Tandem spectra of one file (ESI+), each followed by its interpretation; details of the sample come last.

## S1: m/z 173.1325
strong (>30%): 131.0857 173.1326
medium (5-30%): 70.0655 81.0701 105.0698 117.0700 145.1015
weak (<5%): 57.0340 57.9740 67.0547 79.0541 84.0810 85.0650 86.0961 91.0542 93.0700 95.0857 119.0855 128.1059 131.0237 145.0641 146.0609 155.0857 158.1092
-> Losses from the precursor: C2H4 to 145.1015, C3H6 to 131.0857, C4H8 to 117.0700, C5H8 to 105.0698. Low-mass fragments fit 145.1015 C11H13+, 131.0857 C10H11+, 119.0855 C9H11+, 117.0700 C9H9+, 105.0698 C8H9+, 91.0542 C7H7+, 81.0701 C6H9+. Observed at 195 s.

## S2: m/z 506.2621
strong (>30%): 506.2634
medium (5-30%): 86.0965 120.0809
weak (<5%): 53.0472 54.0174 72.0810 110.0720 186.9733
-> Low-mass fragments fit 120.0809 C8H10N+, 86.0965 C5H12N+, 72.0810 C4H10N+. Often a marker: 120.0809 (phenylalanine immonium), 86.0965 (leucine or isoleucine immonium); isomers are possible. Observed at 201 s.

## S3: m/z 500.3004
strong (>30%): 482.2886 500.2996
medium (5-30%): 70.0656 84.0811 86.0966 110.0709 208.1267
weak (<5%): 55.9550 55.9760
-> Ion formula probably C29H42NO6+. (p = 0.71). Observed at 203 s.
Possible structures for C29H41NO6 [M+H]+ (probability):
  CC1CC2CN3C(CCC4(C)C5(C)CC(=O)OC34CC3(C)C4CC(C)(O)CC(=O)C4CC(=O)C35)(C1)O2 (0.39)
  not listed (0.61)
Annotated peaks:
  70.0656 C4H8N+
  84.0811 C5H10N+
  86.0966 C5H12N+
  482.2886 C29H40NO5+ (loss of H2O)
  500.2996 precursor

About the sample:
Species: Mus musculus
MS platform: Q Exactive
Preparation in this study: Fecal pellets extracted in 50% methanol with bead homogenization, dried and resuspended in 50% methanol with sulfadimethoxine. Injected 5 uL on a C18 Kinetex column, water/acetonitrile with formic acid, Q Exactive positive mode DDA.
Social defeat: SD
Strain: C57BL/6N
Treatment: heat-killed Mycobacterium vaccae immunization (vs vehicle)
Time: day -1
Material: feces
Latitude and longitude as deposited: 40.10 N, 107.25 W
Method: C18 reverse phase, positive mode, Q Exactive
Setting: normal light:dark cycle
Title: ONR Primary - Stool
Tags: GNPS, stool, sleep, metabolomics
